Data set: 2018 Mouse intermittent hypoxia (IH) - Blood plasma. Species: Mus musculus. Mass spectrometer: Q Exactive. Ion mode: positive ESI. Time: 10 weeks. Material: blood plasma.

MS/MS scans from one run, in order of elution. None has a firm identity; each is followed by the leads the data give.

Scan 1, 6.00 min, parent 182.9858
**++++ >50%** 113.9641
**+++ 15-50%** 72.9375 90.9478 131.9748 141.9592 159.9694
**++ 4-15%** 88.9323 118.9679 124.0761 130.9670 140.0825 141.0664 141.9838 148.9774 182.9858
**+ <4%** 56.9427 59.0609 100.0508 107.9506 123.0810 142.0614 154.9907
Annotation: Reads as inorganic or metal-containing ion. (p = 0.80)

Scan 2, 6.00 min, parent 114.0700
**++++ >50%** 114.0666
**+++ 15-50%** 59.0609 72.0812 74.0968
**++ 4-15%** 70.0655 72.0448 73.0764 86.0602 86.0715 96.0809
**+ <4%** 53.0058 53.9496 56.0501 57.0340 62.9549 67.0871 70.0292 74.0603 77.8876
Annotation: Fragments with one fitting formula: 57.0340 C3H5O+. No confident formula. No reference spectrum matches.

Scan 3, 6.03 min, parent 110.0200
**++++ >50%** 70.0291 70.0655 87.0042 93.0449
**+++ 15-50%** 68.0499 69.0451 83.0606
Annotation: Fragments with one fitting formula: 70.0291 C3H4NO+. No confident formula. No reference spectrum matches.

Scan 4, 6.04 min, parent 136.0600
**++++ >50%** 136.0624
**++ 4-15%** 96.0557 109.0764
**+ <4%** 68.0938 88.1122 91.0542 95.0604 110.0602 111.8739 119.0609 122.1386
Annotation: No confident formula. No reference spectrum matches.

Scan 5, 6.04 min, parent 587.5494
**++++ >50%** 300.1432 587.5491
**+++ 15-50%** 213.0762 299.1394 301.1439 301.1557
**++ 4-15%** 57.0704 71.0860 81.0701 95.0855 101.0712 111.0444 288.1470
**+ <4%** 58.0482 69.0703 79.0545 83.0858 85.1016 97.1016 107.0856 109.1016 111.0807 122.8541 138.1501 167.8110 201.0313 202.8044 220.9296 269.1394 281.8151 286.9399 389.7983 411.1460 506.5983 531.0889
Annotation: Composition C36H72N2NaO2+; not identified further. Another ion of the same compound would help confirm this.

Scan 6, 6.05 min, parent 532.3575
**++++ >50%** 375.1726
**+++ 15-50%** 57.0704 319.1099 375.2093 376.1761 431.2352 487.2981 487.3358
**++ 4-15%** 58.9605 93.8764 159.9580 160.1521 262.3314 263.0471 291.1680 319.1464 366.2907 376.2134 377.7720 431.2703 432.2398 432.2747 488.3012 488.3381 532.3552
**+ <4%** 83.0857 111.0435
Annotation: Mass differences fit CH3NO to 487.3358. Fragments with one fitting formula: 57.0704 C4H9+. No confident formula. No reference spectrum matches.

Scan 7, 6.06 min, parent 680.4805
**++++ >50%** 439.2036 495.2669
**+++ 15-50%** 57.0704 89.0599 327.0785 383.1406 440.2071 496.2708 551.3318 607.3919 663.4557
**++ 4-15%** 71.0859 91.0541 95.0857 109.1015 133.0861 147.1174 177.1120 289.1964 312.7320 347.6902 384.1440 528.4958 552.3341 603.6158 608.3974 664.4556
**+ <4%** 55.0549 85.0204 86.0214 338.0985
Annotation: [M+NH4]+ of C42H63O4P; best candidate, uncertain: Tris(2,4-di-tert-butylphenyl)phosphate, CC(C)(C)c1ccc(OP(=O)(Oc2ccc(C(C)(C)C)cc2C(C)(C)C)Oc2ccc(C(C)(C)C)cc2C(C)(C)C)c(C(C)(C)C)c1. (p = 0.53).
Fragment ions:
m/z 57.0704 C4H9+
m/z 71.0859 C5H11+
m/z 91.0541 C7H7+
m/z 95.0857 C7H11+
m/z 109.1015 C8H13+
m/z 147.1174 C11H15+
m/z 289.1964 C22H25+
m/z 327.0785 C18H16O4P+
m/z 383.1406 C22H24O4P+
m/z 439.2036 C26H32O4P+
m/z 495.2669 C30H40O4P+
m/z 551.3318 C34H48O4P+
m/z 607.3919 C38H56O4P+ (loss of C4H11N)
m/z 663.4557 C42H64O4P+ (loss of NH3)
Possible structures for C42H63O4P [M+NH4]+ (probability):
Tris(2,4-di-tert-butylphenyl)phosphate, CC(C)(C)c1ccc(OP(=O)(Oc2ccc(C(C)(C)C)cc2C(C)(C)C)Oc2ccc(C(C)(C)C)cc2C(C)(C)C)c(C(C)(C)C)c1, p=53%
tris(3,5-ditert-butylphenyl) phosphate, CC(C)(C)c1cc(OP(=O)(Oc2cc(C(C)(C)C)cc(C(C)(C)C)c2)Oc2cc(C(C)(C)C)cc(C(C)(C)C)c2)cc(C(C)(C)C)c1, p=6%
other, p=41%

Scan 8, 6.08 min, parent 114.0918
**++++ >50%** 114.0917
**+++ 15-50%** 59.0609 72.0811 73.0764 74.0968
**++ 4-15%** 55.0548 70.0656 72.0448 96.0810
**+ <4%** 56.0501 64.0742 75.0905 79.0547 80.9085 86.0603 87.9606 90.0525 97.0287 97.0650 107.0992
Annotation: Likely formula C6H11NO ([M+H]+, ion C6H12NO+). (p = 0.86).
Fragment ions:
m/z 55.0548 C4H7+ (loss of C2H5NO)
m/z 56.0501 C3H6N+ (loss of C3H6O)
m/z 70.0656 C4H8N+ (loss of C2H4O)
m/z 72.0448 C3H6NO+ (loss of C3H6)
m/z 72.0811 C4H10N+ (loss of C2H2O)
m/z 79.0547 C6H7+ (loss of H2O + NH3)
m/z 86.0603 C4H8NO+ (loss of C2H4)
m/z 96.0810 C6H10N+ (loss of H2O)
m/z 97.0650 C6H9O+ (loss of NH3)
m/z 114.0917 precursor

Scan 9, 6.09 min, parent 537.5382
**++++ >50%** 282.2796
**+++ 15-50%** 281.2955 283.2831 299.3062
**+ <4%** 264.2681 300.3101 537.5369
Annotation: Tentatively N-[2-(hexadecanoylamino)ethyl]hexadecanamide, CCCCCCCCCCCCCCCC(=O)NCCNC(=O)CCCCCCCCCCCCCCC or a related isomer (C34H68N2O2, [M+H]+). Class: Fatty Acyls. (p = 0.68).
Fragment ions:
m/z 281.2955 C18H37N2+
m/z 282.2796 C18H36NO+
m/z 299.3062 C18H39N2O+
m/z 537.5369 precursor
Possible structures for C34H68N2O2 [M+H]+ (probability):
N-[2-(hexadecanoylamino)ethyl]hexadecanamide, CCCCCCCCCCCCCCCC(=O)NCCNC(=O)CCCCCCCCCCCCCCC, p=68%
other, p=32%

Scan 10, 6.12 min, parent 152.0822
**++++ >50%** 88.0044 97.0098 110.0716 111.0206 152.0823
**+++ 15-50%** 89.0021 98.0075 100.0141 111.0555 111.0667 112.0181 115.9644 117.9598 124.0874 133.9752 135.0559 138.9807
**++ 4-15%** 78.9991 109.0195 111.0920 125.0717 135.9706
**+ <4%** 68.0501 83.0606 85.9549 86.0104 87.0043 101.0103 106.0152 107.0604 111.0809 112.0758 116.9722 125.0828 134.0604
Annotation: Best ion formula, uncertain: C7H10N3O+.

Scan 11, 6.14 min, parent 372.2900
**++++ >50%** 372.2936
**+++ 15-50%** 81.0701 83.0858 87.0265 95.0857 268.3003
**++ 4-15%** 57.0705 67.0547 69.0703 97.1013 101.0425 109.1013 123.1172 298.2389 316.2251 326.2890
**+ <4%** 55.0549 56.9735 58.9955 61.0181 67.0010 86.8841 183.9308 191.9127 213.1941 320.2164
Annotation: Fragments with one fitting formula: 123.1172 C9H15+, 109.1013 C8H13+, 97.1013 C7H13+, 95.0857 C7H11+, 83.0858 C6H11+, 81.0701 C6H9+, 69.0703 C5H9+, 67.0547 C5H7+, 57.0705 C4H9+, 55.0549 C4H7+. No confident formula. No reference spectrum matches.

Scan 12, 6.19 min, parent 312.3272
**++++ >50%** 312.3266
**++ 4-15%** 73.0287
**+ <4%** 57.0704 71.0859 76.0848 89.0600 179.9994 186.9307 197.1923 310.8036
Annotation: Best ion formula, uncertain: C20H42NO+. This scan alone may not settle the call.

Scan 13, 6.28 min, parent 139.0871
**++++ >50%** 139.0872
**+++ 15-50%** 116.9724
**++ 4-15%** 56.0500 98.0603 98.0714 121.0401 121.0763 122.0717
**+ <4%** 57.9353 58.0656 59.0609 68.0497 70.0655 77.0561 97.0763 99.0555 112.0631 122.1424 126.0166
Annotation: Best ion formula, uncertain: C7H11N2O+. This scan alone may not settle the call.

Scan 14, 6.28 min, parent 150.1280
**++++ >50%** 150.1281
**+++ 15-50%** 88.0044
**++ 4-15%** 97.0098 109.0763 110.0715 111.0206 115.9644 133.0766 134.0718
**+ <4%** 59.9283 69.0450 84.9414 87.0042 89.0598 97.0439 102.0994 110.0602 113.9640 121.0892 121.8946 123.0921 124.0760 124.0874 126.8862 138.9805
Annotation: Best ion formula, uncertain: C10H16N+. This scan alone may not settle the call.

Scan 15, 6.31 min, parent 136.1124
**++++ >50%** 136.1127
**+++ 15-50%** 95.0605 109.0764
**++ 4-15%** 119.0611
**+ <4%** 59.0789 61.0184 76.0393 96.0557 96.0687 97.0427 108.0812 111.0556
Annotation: Composition C9H14N+; not identified further. This scan alone may not settle the call.

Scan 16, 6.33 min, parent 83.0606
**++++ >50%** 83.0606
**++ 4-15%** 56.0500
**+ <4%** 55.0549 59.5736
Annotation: Likely formula C4H6N2 ([M+H]+, ion C4H7N2+). Class: Azoles. This scan alone may not settle the call. (p = 0.90).
Fragment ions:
m/z 56.0500 C3H6N+ (loss of HCN)
m/z 83.0606 precursor
Possible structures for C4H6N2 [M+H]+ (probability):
Fomepizole, Cc1cn[nH]c1, p=47%
4-methylimidazole, Cc1cnc[nH]1, p=5%
N-methylpyrazole, Cn1cccn1, p=3%
other, p=45%
